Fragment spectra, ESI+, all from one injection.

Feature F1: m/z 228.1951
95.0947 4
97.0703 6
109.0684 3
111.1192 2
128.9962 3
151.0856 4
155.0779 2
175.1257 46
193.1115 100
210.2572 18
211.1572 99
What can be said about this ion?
Ion formula probably C13H26NO2+. This scan alone may not settle the call. Much of the strong signal is not assigned to this ion. Elutes at 608 s.

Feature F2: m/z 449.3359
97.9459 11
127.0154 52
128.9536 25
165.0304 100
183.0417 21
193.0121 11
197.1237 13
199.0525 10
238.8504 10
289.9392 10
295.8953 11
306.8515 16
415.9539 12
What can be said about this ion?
Ion formula probably C26H45N2O4+. This scan alone may not settle the call. Elutes at 673 s.

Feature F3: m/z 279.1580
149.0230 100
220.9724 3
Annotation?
Likely formula C16H22O4 ([M+H]+, ion C16H23O4+). Class: Benzene and substituted derivatives. Elutes at 665 s.
Fragment ions: m/z 149.0230 C8H5O3+ (C8H18O lost)
Chance of each structure for C16H22O4 [M+H]+: Dibutyl phthalate, CCCCOC(=O)c1ccccc1C(=O)OCCCC 30% | Diisobutyl phthalate, CC(C)COC(=O)c1ccccc1C(=O)OCC(C)C 8% | MEHP, CCCCC(CC)COC(=O)c1ccccc1C(=O)O 5% | Octyl hydrogen phthalate, CCCCCCCCOC(=O)c1ccccc1C(=O)O 5% | none of these 52%

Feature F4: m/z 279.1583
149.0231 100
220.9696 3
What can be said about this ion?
Likely formula C16H22O4 ([M+H]+, ion C16H23O4+). Class: Benzene and substituted derivatives. Elutes at 676 s.
Fragment ions: m/z 149.0231 C8H5O3+ (C8H18O lost)
Chance of each structure for C16H22O4 [M+H]+: Dibutyl phthalate, CCCCOC(=O)c1ccccc1C(=O)OCCCC 27% | Diisobutyl phthalate, CC(C)COC(=O)c1ccccc1C(=O)OCC(C)C 7% | Octyl hydrogen phthalate, CCCCCCCCOC(=O)c1ccccc1C(=O)O 6% | none of these 60%

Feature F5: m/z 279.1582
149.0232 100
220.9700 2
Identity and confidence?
Likely formula C16H22O4 ([M+H]+, ion C16H23O4+). Class: Benzene and substituted derivatives. Elutes at 606 s.
Fragment ions: m/z 149.0232 C8H5O3+ (C8H18O lost)
Chance of each structure for C16H22O4 [M+H]+: Diisobutyl phthalate, CC(C)COC(=O)c1ccccc1C(=O)OCC(C)C 29% | Dibutyl phthalate, CCCCOC(=O)c1ccccc1C(=O)OCCCC 7% | Octyl hydrogen phthalate, CCCCCCCCOC(=O)c1ccccc1C(=O)O 6% | 2-Methyl butyl propyl phthalate, CCCOC(=O)c1ccccc1C(=O)OCC(C)CC 3% | none of these 55%

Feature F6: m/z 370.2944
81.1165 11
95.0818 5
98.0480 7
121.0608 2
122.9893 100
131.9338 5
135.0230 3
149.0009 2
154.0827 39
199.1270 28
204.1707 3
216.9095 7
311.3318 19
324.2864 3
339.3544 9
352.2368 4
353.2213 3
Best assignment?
Ion formula probably C21H40NO4+. This scan alone may not settle the call. Much of the strong signal is not assigned to this ion. Elutes at 640 s.

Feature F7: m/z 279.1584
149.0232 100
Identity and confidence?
Likely formula C16H22O4 ([M+H]+, ion C16H23O4+). Class: Benzene and substituted derivatives. Elutes at 625 s.
Fragment ions: m/z 149.0232 C8H5O3+ (C8H18O lost)
Chance of each structure for C16H22O4 [M+H]+: Dibutyl phthalate, CCCCOC(=O)c1ccccc1C(=O)OCCCC 29% | Diisobutyl phthalate, CC(C)COC(=O)c1ccccc1C(=O)OCC(C)C 6% | Octyl hydrogen phthalate, CCCCCCCCOC(=O)c1ccccc1C(=O)O 6% | none of these 59%

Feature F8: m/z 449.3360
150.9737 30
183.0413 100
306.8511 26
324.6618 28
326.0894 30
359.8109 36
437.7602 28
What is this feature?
Ion formula probably C26H45N2O4+. This scan alone may not settle the call. Elutes at 653 s.

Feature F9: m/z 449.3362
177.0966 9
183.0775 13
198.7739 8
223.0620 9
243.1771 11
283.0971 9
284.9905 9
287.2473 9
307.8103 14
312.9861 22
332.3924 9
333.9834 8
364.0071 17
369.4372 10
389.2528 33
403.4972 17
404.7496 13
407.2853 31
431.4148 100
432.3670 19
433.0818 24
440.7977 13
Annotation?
Ion formula probably C26H45N2O4+. This scan alone may not settle the call. Much of the strong signal is not assigned to this ion. Elutes at 664 s.

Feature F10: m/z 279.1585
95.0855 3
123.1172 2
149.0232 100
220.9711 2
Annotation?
[M+H]+ of C16H22O4; a weak lead is Dibutyl phthalate, CCCCOC(=O)c1ccccc1C(=O)OCCCC or something close to it. Class: Benzene and substituted derivatives. Elutes at 615 s.
Fragment ions: m/z 149.0232 C8H5O3+ (C8H18O lost)
Chance of each structure for C16H22O4 [M+H]+: Dibutyl phthalate, CCCCOC(=O)c1ccccc1C(=O)OCCCC 52% | Diisobutyl phthalate, CC(C)COC(=O)c1ccccc1C(=O)OCC(C)C 7% | MEHP, CCCCC(CC)COC(=O)c1ccccc1C(=O)O 5% | none of these 36%

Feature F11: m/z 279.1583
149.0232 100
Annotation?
Likely formula C16H22O4 ([M+H]+, ion C16H23O4+). Class: Benzene and substituted derivatives. Elutes at 644 s.
Fragment ions: m/z 149.0232 C8H5O3+ (C8H18O lost)
Chance of each structure for C16H22O4 [M+H]+: Dibutyl phthalate, CCCCOC(=O)c1ccccc1C(=O)OCCCC 27% | Diisobutyl phthalate, CC(C)COC(=O)c1ccccc1C(=O)OCC(C)C 6% | Octyl hydrogen phthalate, CCCCCCCCOC(=O)c1ccccc1C(=O)O 5% | none of these 62%

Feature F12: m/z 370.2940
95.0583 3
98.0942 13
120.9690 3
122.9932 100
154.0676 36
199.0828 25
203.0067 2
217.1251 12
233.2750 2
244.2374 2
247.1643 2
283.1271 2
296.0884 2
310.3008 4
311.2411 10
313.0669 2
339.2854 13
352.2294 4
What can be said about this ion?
Ion formula probably C21H40NO4+. This scan alone may not settle the call. Much of the strong signal is not assigned to this ion. Elutes at 672 s.

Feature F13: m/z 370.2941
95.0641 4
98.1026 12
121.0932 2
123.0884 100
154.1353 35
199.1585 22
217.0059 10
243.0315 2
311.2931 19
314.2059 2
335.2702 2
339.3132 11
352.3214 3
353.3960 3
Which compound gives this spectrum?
Ion formula probably C21H40NO4+. This scan alone may not settle the call. Elutes at 611 s.

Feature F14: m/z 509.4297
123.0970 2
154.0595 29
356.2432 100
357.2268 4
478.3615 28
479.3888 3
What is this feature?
Ion formula probably C30H57N2O4+. This scan alone may not settle the call. Much of the strong signal is not assigned to this ion. Elutes at 652 s.

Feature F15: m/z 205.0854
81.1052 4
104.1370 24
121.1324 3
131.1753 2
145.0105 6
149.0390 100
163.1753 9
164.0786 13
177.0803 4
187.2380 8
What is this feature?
Likely formula C12H12O3 ([M+H]+, ion C12H13O3+). Elutes at 609 s.

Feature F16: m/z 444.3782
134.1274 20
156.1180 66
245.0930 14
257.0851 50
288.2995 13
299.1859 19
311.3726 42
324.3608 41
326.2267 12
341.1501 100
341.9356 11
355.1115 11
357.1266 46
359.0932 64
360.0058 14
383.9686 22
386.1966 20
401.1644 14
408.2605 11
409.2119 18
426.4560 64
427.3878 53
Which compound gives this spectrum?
Likely siloxane background ion. This scan alone may not settle the call. Elutes at 606 s.

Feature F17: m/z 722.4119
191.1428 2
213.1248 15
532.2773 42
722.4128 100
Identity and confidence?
[M+Na]+ of C42H57N3O6; best candidate, uncertain: Antioxidant TH-1790, Cc1cc(C(C)(C)C)c(O)c(C)c1Cn1c(=O)n(Cc2c(C)cc(C(C)(C)C)c(O)c2C)c(=O)n(Cc2c(C)cc(C(C)(C)C)c(O)c2C)c1=O. Class: Benzene and substituted derivatives. Elutes at 631 s.
Fragment ions: m/z 722.4128 C42H57N3NaO6+ precursor | m/z 213.1248 C13H18NaO+ | m/z 191.1428 C13H19O+
Chance of each structure for C42H57N3O6 [M+Na]+: Antioxidant TH-1790, Cc1cc(C(C)(C)C)c(O)c(C)c1Cn1c(=O)n(Cc2c(C)cc(C(C)(C)C)c(O)c2C)c(=O)n(Cc2c(C)cc(C(C)(C)C)c(O)c2C)c1=O 57% | CCc1cc(Cn2c(=O)n(Cc3cc(CC)c(O)c(C(C)(C)C)c3)c(=O)n(Cc3cc(CC)c(O)c(C(C)(C)C)c3)c2=O)cc(C(C)(C)C)c1O 4% | CC(C)c1cc(Cn2c(=O)n(Cc3cc(C(C)C)c(O)c(C(C)C)c3)c(=O)n(Cc3cc(C(C)C)c(O)c(C(C)C)c3)c2=O)cc(C(C)C)c1O 4% | none of these 35%

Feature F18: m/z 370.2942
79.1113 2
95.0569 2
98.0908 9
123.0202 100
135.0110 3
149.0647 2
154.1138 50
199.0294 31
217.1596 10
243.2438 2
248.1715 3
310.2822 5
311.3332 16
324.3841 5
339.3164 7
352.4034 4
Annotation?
Ion formula probably C21H40NO4+. This scan alone may not settle the call. Much of the strong signal is not assigned to this ion. Elutes at 661 s.

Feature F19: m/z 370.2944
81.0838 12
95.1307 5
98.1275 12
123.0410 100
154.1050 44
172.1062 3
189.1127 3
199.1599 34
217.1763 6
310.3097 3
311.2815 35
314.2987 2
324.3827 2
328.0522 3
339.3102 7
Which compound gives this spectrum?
Ion formula probably C21H40NO4+. This scan alone may not settle the call. Much of the strong signal is not assigned to this ion. Elutes at 622 s.

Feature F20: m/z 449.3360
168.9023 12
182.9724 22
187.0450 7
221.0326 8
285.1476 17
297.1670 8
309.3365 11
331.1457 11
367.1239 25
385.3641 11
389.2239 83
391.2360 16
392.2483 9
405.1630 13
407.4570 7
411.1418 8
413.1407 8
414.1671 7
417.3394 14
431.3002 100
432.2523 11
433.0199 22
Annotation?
Ion formula probably C26H45N2O4+. This scan alone may not settle the call. Much of the strong signal is not assigned to this ion. Elutes at 654 s.

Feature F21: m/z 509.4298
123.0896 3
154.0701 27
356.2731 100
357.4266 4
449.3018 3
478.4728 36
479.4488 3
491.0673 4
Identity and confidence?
Ion formula probably C30H57N2O4+. This scan alone may not settle the call. Much of the strong signal is not assigned to this ion. Elutes at 663 s.

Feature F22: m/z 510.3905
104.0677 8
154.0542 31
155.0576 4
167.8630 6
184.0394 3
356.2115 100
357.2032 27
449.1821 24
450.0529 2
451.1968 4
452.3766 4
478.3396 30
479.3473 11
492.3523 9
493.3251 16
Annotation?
Ion formula probably C26H57NO6P+. Elutes at 599 s.

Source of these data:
Organism: Homo sapiens
Instrument: LTQ Velos ETD
Material: blood plasma
Method: LC-MS/MS lipidomics positive mode
Clinical group: undiagnosed disease network participant (proband or relative)
Study: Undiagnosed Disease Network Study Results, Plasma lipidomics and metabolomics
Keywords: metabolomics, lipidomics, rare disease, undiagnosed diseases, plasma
